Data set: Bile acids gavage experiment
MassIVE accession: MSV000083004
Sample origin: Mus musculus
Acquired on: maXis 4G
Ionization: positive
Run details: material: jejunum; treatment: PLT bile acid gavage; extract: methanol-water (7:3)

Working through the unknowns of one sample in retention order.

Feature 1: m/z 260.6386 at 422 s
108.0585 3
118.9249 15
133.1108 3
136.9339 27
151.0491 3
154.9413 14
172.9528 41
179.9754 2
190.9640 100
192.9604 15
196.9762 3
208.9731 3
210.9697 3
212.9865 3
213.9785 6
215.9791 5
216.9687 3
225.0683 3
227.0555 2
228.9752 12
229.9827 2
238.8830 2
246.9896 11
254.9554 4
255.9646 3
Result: Likely inorganic or metal-containing ion. Estimated probability 0.80.

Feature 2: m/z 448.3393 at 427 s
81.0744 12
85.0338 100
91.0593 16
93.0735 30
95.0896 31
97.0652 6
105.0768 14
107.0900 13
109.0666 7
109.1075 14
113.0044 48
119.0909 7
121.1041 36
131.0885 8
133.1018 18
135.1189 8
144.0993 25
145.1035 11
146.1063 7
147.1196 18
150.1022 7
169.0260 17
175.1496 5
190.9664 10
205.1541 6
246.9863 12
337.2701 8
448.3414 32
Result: Composition C27H46NO4+; not identified further. Much of the strong signal is not assigned to this ion.

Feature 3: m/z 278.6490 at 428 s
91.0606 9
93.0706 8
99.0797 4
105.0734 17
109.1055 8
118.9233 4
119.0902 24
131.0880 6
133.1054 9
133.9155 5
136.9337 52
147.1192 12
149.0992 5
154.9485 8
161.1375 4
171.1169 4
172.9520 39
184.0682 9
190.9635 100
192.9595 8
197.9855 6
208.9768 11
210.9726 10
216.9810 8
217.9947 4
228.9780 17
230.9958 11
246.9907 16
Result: Likely inorganic or metal-containing ion. This scan alone may not settle the call. Estimated probability 0.78.

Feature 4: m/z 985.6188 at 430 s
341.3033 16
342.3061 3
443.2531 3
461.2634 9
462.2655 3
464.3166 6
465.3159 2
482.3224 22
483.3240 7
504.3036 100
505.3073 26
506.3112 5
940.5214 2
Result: Ion formula probably C46H96N2NaO14P2+. Estimated probability 0.78.

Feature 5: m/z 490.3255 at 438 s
95.0914 5
98.9889 5
119.0842 6
132.9923 5
145.9975 11 C2H6NNaO3P+
157.0541 9
167.0647 8
169.0976 5
173.0406 5
191.9659 5
202.1085 8
204.9803 5
222.0842 5
228.9835 14
247.1173 6
308.8312 5
319.1802 5
333.3716 8
335.1911 5
349.3006 5
364.8070 5
367.3208 9 C21H44NaO3+
368.3248 13
395.2460 7
429.2737 12 C21H43NaO5P+ loss of C2H7NO
447.2841 100 C21H45NaO6P+ loss of C2H5N
448.2750 20
449.2776 8
Result: Ion formula probably C23H50NNaO6P+. Estimated probability 0.62.

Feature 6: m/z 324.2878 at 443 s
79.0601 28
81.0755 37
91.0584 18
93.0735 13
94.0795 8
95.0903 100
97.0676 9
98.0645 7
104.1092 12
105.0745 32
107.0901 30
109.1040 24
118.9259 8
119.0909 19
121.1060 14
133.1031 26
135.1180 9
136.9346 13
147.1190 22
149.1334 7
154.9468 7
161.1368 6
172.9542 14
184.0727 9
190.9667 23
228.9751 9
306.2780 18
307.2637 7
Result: Composition C20H38NO2+; not identified further. Much of the strong signal is not assigned to this ion.

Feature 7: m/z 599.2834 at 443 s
91.0615 2
104.1107 7
105.0739 3
106.0534 3
109.1056 4
123.0431 5
147.1241 2
155.0122 4
175.1469 4
184.0733 19
212.1328 3
216.9779 3
233.9311 3
239.1253 3
261.0315 3
263.1953 2
277.1720 4 C19H21N2+
279.0882 4
283.2383 2
300.1315 3
306.1913 3
313.1530 100
314.1536 23
317.1736 3
324.2925 3
335.1862 3
341.3035 13
353.0269 4
Result: C34H39N4O6+; most likely C34H38N4O6 as [M+H]+. No structure assigned. Likely class: Tetrapyrroles and derivatives. This scan alone may not settle the call. Estimated probability 0.86.
Possible structures for C34H38N4O6 [M+H]+ (probability): C=CC1=C(C)C(=Cc2[nH]c(Cc3[nH]c(C=C4NC(=O)C(C)=C4C=C)c(C)c3CCC(=O)O)c(CCC(=O)OC)c2C)NC1=O, p=17%; C=CC1=C(C)C(=Cc2[nH]c(Cc3[nH]c(C=C4NC(=O)C(C)=C4C=C)c(C)c3CCC(=O)OC)c(CCC(=O)O)c2C)NC1=O, p=6%; C=CC1=C(C)C(=O)NC1=Cc1[nH]c(Cc2[nH]c(C=C3NC(=O)C(C)=C3C=C)c(C)c2CCC(=O)OC)c(CCC(=O)O)c1C, p=5%; COc1cc(-c2ccc(N(C)CCN(C)c3ccc(-c4cc(OC)c(C(C)=O)c(OC)c4)nc3)cn2)cc(OC)c1C(C)=O, p=5%; C=CC1=C(C)C(=Cc2[nH]c(Cc3[nH]c(C=C4NC(=O)C(C=C)=C4C)c(C)c3CCC(=O)OC)c(CCC(=O)O)c2C)NC1=O, p=4%; none of these, p=63%

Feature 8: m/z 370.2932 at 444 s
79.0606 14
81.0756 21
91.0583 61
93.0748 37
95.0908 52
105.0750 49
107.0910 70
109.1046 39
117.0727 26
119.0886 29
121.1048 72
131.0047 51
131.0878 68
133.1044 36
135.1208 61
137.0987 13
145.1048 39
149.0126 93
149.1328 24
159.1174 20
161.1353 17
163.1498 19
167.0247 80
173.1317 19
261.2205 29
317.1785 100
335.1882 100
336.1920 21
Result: Composition C21H40NO4+; not identified further. Much of the strong signal is not assigned to this ion.

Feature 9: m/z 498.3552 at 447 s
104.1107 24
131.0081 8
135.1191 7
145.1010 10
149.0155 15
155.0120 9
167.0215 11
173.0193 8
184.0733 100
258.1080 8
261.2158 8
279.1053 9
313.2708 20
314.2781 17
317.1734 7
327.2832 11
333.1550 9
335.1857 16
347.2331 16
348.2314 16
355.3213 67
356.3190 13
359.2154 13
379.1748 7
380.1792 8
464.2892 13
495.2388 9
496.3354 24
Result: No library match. No formula scored well. Low-mass fragments fit 145.1010 C11H13+.

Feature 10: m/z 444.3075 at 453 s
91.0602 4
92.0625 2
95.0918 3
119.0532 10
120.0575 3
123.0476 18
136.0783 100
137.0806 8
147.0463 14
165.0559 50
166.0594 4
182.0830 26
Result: Ion formula probably C27H42NO4+. This spectrum alone may not be enough to confirm it. Much of the strong signal is not assigned to this ion.

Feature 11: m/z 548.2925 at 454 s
104.1109 46
120.9696 9 C2H2O4P+
133.0926 5
145.1034 6
146.9812 23 C2H5NaO4P+
161.9943 5
172.1811 6
176.9929 15 C3H7NaO5P+
181.0869 6 C10H13O3+
184.0741 53
189.9880 6 C3H6NNaO5P+
195.0098 7
204.9752 6
208.0005 33
217.9546 5
242.9939 6
258.0201 5
341.3056 100 C21H41O3+
342.3136 13 C22H41NNa+
343.3215 8 C21H43O3+
381.2943 5
443.2556 21
461.2620 52
462.2606 13
477.2331 11
487.2765 36
488.2824 19
548.2846 8
Result: Tentatively the lipid LPS 18:0 (C24H48NO9P, [M+Na]+). Estimated probability 0.52.

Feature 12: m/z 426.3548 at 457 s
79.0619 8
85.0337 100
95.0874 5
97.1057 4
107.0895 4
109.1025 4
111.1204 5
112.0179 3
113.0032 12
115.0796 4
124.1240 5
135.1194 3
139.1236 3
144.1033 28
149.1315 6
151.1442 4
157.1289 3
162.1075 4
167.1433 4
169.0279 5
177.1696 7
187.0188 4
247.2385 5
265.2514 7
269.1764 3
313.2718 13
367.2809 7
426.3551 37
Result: Composition C25H48NO4+; not identified further. Much of the strong signal is not assigned to this ion.

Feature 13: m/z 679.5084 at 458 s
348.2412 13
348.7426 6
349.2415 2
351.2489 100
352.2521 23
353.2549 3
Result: Ion formula probably C38H72NaO8+. Another ion of the same compound would help confirm this.

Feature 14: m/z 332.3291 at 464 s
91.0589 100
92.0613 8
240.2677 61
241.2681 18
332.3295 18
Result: [M]+ of C23H42N: Benzyl-dimethyl-tetradecylammonium, CCCCCCCCCCCCCC[N+](C)(C)Cc1ccccc1, or an isomer much like it. Much of the strong signal is not assigned to this ion.

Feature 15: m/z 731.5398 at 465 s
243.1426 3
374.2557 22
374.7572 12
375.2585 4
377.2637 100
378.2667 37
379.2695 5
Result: Ion formula probably C42H76NaO8+. This scan alone may not settle the call.

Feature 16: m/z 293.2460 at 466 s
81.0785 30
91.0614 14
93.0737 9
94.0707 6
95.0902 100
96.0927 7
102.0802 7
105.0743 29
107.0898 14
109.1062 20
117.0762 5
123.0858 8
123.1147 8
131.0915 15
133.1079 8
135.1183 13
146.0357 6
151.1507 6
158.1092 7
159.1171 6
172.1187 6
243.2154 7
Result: C19H33O2+; most likely C19H32O2 as [M+H]+. No structure assigned. Much of the strong signal is not assigned to this ion.

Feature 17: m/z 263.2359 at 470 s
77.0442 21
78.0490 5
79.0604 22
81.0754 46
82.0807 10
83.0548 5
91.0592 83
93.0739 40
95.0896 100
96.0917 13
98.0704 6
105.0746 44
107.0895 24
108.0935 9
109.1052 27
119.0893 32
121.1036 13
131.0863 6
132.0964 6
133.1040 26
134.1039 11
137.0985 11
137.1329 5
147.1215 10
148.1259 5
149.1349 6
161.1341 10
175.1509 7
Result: Ion formula probably C18H31O+. Much of the strong signal is not assigned to this ion.

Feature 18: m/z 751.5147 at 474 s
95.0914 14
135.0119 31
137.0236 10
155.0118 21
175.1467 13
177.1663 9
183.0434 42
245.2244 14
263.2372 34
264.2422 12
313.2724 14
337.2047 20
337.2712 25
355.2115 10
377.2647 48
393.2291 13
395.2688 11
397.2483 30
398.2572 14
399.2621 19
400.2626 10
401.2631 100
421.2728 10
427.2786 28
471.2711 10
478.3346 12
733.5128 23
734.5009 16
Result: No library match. No formula scored well. Losses from the precursor: H2O to 733.5128.

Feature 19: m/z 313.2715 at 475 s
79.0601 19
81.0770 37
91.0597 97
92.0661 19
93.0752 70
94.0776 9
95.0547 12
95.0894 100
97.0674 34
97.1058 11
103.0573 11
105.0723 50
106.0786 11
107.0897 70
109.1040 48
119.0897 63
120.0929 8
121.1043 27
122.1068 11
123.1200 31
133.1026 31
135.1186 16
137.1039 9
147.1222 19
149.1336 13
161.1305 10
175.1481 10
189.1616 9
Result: Ion formula probably C19H37O3+. Much of the strong signal is not assigned to this ion.
